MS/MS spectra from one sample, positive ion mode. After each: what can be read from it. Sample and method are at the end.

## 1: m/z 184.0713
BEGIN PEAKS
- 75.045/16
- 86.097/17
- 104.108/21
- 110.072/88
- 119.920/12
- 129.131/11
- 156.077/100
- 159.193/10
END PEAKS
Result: Likely 2-formamido-3-(1H-imidazol-5-yl)propanoic acid, O=CNC(Cc1cnc[nH]1)C(=O)O (C7H9N3O3, [M+H]+). Class: Carboxylic acids and derivatives. Confidence 0.70. The spectrum may be mixed. RT = 311 s Collision energy 35.
Possible structures for C7H9N3O3 [M+H]+ (probability): 2-formamido-3-(1H-imidazol-5-yl)propanoic acid, O=CNC(Cc1cnc[nH]1)C(=O)O 0.70; something else 0.30
Peak assignments: 75.045 C3H7O2+; 110.072 C5H8N3+ histidine immonium; 156.077 C6H10N3O2+ (loss of CO)

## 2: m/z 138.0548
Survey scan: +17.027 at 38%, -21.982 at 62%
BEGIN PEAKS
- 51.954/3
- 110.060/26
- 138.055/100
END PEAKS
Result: Composition C7H8NO2+; not identified further. This scan alone may not settle the call. Confidence 0.96. RT = 160 s Collision energy 35.
Peak assignments: 110.060 C6H8NO+ (loss of CO); 138.055 C7H8NO2+ precursor

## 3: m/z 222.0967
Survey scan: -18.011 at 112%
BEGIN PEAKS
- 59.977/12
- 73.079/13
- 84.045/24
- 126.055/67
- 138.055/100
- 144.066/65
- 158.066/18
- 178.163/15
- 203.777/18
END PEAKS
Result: Tentatively N-acetylglucosamine, CC(=O)NC1C(O)OC(CO)C(O)C1O or a related isomer (C8H15NO6, [M+H]+). Class: Organooxygen compounds. Confidence 0.64. RT = 327 s Collision energy 35.
Possible structures for C8H15NO6 [M+H]+ (probability): N-acetylglucosamine, CC(=O)NC1C(O)OC(CO)C(O)C1O 0.16; N-Acetyl-D-Mannosamine, CC(=O)NC(C=O)C(O)C(O)C(O)CO 0.10; CC(=O)NC1C(O)C(O)COC1(O)CO 0.04; CC(=O)NC1(O)COC(CO)C(O)C1O 0.03; something else 0.67
Peak assignments: 84.045 C4H6NO+; 126.055 C6H8NO2+ (loss of C2H8O4); 138.055 C7H8NO2+ (loss of CH8O4); 144.066 C6H10NO3+ (loss of C2H6O3)

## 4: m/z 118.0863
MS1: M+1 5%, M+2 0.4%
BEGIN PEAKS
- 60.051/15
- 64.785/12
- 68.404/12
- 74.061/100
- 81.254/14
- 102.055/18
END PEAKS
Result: Composition C5H12NO2+; not identified further. Confidence 0.95. RT = 317 s Collision energy 35.
Peak assignments: 74.061 C3H8NO+ (loss of C2H4O); 102.055 C4H8NO2+ (loss of CH4)

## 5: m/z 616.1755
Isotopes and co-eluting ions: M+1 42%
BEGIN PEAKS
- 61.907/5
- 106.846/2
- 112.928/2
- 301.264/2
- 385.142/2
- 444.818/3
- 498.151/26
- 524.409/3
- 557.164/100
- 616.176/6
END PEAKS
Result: Formula candidates: C28H30N3O13+ (54% of fragment height). RT = 385 s Collision energy 40.

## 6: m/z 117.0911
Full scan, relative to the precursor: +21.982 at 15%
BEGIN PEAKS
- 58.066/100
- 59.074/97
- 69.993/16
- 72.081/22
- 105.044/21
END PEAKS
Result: Best ion formula, uncertain: C6H13O2+. Some main peaks are unassigned, so the spectrum may be mixed. RT = 115 s Collision energy 35.

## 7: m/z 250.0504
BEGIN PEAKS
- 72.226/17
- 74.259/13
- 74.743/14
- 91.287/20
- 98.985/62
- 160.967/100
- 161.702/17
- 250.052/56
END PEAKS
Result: Likely inorganic or metal-containing ion. Confidence 0.80. RT = 378 s Collision energy 35.

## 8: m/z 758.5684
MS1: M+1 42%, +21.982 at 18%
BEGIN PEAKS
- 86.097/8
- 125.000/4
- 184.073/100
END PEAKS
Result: Probably PC 34:2, C42H80NO8P, as [M+H]+. Confidence 0.89. RT = 151 s Collision energy 35.
Peak assignments: 86.097 C5H12N+; 125.000 C2H6O4P+; 184.073 C5H15NO4P+

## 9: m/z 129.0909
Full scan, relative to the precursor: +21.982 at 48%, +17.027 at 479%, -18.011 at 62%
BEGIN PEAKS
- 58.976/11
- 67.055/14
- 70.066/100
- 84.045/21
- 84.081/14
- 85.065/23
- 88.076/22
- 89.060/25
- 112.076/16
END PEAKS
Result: Fragments with one fitting formula: 89.060 C4H9O2+, 88.076 C4H10NO+, 85.065 C5H9O+, 84.081 C5H10N+, 84.045 C4H6NO+, 70.066 C4H8N+, 67.055 C5H7+. RT = 130 s Collision energy 35.

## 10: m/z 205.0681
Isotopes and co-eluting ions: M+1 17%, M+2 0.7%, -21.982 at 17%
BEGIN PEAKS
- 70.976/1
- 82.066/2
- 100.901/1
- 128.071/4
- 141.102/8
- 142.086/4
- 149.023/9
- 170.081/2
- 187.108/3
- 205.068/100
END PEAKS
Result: Best ion formula, uncertain: C6H14NaO6+. RT = 407 s Collision energy 35.

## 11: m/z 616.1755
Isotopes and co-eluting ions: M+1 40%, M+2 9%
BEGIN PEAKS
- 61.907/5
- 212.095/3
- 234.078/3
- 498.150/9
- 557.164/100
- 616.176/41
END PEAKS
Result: Formula candidates: C28H30N3O13+ (84% of fragment height). RT = 295 s Collision energy 35.

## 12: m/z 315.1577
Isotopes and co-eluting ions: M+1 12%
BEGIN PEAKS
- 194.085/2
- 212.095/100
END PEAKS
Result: Formula candidates: C13H24N4O3P+ (84% of fragment height). RT = 384 s Collision energy 35.

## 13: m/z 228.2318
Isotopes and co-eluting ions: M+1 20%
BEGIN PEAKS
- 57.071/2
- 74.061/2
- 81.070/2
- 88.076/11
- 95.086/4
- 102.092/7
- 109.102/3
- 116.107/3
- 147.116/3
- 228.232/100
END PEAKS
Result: [M+H]+ of C14H29NO; probably Tetradecanamide, CCCCCCCCCCCCCC(N)=O or a near isomer. Class: Fatty Acyls. Confidence 0.88. RT = 104 s Collision energy 35.
Possible structures for C14H29NO [M+H]+ (probability): Tetradecanamide, CCCCCCCCCCCCCC(N)=O 0.88; something else 0.12
Peak assignments: 57.071 C4H9+; 74.061 C3H8NO+; 81.070 C6H9+; 88.076 C4H10NO+; 95.086 C7H11+; 102.092 C5H12NO+; 109.102 C8H13+; 116.107 C6H14NO+; 228.232 C14H30NO+ precursor

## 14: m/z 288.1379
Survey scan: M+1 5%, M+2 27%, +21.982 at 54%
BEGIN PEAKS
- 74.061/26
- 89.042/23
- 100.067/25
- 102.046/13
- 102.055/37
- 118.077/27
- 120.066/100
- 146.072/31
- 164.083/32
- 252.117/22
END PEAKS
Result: Formula candidates: C12H22N3O3S+ (78% of fragment height). Mass differences fit 2 H2O to 252.117. Fragments with one fitting formula: 120.066 C4H10NO3+, 102.055 C4H8NO2+, 74.061 C3H8NO+. RT = 407 s Collision energy 35.

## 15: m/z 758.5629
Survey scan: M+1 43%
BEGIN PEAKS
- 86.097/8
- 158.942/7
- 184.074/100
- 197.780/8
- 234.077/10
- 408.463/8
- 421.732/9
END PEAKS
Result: Probably PC 34:2, C42H80NO8P, as [M+H]+. This scan alone may not settle the call. Confidence 0.81. RT = 285 s Collision energy 35.
Peak assignments: 86.097 C5H12N+; 184.074 C5H15NO4P+; 234.077 C12H12NO4+

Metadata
Source: Mus musculus
Acquired on: Thermo Q Exactive Orbitrap
Sample metadata: time: embryonic day 12; genotype: Akita diabetic dam; material: fetal heart; health: diabetic pregnancy (hyperglycemic); treatment: 13C-glucose infusion of dam for 3 hours
Study: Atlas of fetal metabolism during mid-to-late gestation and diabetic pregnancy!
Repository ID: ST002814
